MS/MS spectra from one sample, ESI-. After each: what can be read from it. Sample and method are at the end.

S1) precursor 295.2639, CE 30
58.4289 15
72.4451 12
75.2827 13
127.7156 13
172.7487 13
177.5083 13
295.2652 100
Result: The ion is C19H35O2-. May be an in-source fragment. The spectrum may be mixed. RT 16.3 min.

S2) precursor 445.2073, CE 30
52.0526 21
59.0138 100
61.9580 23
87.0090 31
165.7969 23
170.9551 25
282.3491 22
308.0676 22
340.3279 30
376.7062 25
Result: Ion formula probably C21H33O10-. A better scan would help confirm this. The spectrum may be mixed. RT 16.3 min.

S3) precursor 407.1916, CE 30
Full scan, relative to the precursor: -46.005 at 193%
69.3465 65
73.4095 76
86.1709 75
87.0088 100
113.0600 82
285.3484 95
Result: Ion formula probably C18H31O10-. Some main peaks are unassigned, so the spectrum may be mixed. RT 16.3 min.

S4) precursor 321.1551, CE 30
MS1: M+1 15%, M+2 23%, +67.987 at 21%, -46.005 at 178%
59.0138 100 C2H3O2-
75.9621 24
113.0608 38 C6H9O2-
175.9151 25
197.9939 27
233.9615 26
Result: Ion formula probably C14H25O8-. RT 16.3 min.

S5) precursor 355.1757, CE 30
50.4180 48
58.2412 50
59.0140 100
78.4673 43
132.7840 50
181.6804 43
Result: The ion is C18H27O7-. This ion alone may not settle the call. The spectrum may be mixed. RT 16.3 min.

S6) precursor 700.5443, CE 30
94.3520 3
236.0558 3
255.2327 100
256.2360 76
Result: Ion formula probably C40H75O9-. What was isolated is the M+1 isotope of that ion. RT 16.3 min.

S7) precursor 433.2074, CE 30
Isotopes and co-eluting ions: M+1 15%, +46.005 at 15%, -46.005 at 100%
57.0349 18 C3H5O-
59.0139 100 C2H3O2-
67.0825 16
79.9290 15
87.0089 20 C3H3O3-
99.0445 20 C5H7O2-
109.1346 17
185.0821 17 C9H13O4-
223.9260 16
244.9764 48
Result: Ion formula probably C20H33O10-. A better scan would help confirm this. RT 16.3 min.

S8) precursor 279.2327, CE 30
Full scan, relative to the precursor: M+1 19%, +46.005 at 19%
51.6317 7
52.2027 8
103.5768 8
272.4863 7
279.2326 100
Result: Ion formula probably C18H31O2-. May be an in-source fragment. RT 16.3 min.

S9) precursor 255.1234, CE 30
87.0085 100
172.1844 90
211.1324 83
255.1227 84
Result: The ion is C13H19O5-. The spectrum may be mixed. RT 16.3 min.

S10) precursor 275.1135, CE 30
52.0029 37
59.0138 100 C2H3O2-
62.0271 36
143.0710 55 C7H11O3-
179.0494 35
Result: Ion formula probably C12H19O7-. The spectrum may be mixed. RT 16.3 min.

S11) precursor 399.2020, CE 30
56.4266 32
59.0139 100 C2H3O2-
73.0296 25 C3H5O2-
79.5052 28
87.0089 29 C3H3O3-
128.2256 32
136.5440 33
Result: The ion is C20H31O8-. The spectrum may be mixed. RT 16.3 min.

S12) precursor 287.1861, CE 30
59.0138 100 C2H3O2-
185.9622 3
203.9731 10
227.9725 14
228.9817 4
287.1862 3 C15H27O5- (precursor)
Result: Ion formula probably C15H27O5-. This ion alone may not settle the call. The spectrum may be mixed. RT 16.3 min.

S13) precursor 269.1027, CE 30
59.0139 100 C2H3O2-
72.9932 81 C2HO3-
94.0512 75
166.1177 82
Result: Ion formula probably C13H17O6-. The spectrum may be mixed. RT 16.3 min.

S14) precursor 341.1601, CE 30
55.6444 53
59.0139 100 C2H3O2-
65.2561 51
97.0659 70 C6H9O-
114.6215 56
Result: The ion is C17H25O7-. This ion alone may not settle the call. The spectrum may be mixed. RT 16.3 min.

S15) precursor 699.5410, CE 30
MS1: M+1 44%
255.2327 100 C16H31O2-
256.2360 5
Result: Ion formula probably C40H75O9-. A better scan would help confirm this. RT 16.3 min.

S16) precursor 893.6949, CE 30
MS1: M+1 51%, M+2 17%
122.9852 4
168.0430 66 C4H11NO4P-
748.5809 2
819.6594 100 C45H92N2O8P- loss of C3H6O2
820.6625 19
Result: Tentatively the lipid SM 41:0;O4 (C46H95N2O8P, [M+CH3COO]-). RT 16.3 min.

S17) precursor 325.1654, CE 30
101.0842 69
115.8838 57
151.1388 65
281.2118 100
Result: Ion formula probably C17H25O6-. This ion alone may not settle the call. The spectrum may be mixed. RT 16.3 min.

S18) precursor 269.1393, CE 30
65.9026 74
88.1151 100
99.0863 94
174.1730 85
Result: Ion formula probably C14H21O5-. A better scan would help confirm this. The spectrum may be mixed. RT 16.3 min.

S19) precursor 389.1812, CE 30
59.0138 100 C2H3O2-
69.7225 3
99.0452 4
139.6461 3
159.2238 3
201.1114 3
284.6020 3
Result: Ion formula probably C18H29O9-. The spectrum may be mixed. RT 16.3 min.

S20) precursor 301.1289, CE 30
57.0346 26 C3H5O-
59.0104 24
59.0138 100 C2H3O2-
87.0084 38 C3H3O3-
99.0452 24 C5H7O2-
301.1297 39 C14H21O7- (precursor)
Result: The ion is C14H21O7-. A better scan would help confirm this. The spectrum may be mixed. RT 16.3 min.

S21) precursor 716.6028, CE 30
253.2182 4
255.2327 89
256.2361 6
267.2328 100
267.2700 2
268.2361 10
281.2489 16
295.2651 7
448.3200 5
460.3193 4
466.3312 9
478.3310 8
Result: Formula candidates: C41H82NO8- (score 0.88, explains 49%). Under C41H82NO8-: main product ions: 281.2489 C18H33O2-, 267.2328 C17H31O2-, 255.2327 C16H31O2-. The spectrum may be mixed. RT 16.3 min.

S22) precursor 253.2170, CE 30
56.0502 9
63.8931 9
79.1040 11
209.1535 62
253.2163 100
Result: The ion is C16H29O2-. A better scan would help confirm this. The spectrum may be mixed. RT 16.3 min.

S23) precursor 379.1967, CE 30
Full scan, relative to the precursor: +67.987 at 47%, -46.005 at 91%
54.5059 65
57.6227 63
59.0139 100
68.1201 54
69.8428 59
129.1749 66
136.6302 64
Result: Ion formula probably C17H31O9-. A better scan would help confirm this. Some main peaks are unassigned, so the spectrum may be mixed. RT 16.3 min.

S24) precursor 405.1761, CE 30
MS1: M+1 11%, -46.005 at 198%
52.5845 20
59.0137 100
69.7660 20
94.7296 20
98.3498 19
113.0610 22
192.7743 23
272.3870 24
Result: Ion formula probably C18H29O10-. Some main peaks are unassigned, so the spectrum may be mixed. RT 16.3 min.

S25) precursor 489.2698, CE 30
59.0139 100 C2H3O2-
87.0090 41 C3H3O3-
237.9594 28
Result: Ion formula probably C24H41O10-. A better scan would help confirm this. The spectrum may be mixed. RT 16.3 min.

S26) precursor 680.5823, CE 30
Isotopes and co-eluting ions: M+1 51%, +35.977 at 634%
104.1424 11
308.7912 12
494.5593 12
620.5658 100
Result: The ion is C41H78NO6-. A better scan would help confirm this. RT 16.3 min.

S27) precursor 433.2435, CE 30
59.0139 100 C2H3O2-
87.0088 22 C3H3O3-
121.8426 19
138.1254 19
244.9760 55
247.8986 19
Result: Ion formula probably C21H37O9-. This ion alone may not settle the call. The spectrum may be mixed. RT 16.3 min.

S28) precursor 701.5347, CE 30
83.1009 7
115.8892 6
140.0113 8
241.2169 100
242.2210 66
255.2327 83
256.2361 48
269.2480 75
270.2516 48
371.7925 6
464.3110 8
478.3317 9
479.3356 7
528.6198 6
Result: No confident match or formula. RT 16.3 min.

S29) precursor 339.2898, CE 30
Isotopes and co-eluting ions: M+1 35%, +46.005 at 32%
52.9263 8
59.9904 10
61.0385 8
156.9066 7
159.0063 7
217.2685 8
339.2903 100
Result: Ion formula probably C21H39O3-. RT 16.4 min.

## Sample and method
Organism or sample type: Caenorhabditis elegans
Acquired on: Thermo Orbitrap ID-X Tribrid
Preparation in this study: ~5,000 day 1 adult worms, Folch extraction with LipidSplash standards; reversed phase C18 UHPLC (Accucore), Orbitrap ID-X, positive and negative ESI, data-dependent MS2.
Sample metadata: material: whole worms (day 1 adults); genotype: wild type; time: day 1 adult; method: negative mode lipidomics, C18; medium: NGM plates with OP50, 51 mM NaCl
Study: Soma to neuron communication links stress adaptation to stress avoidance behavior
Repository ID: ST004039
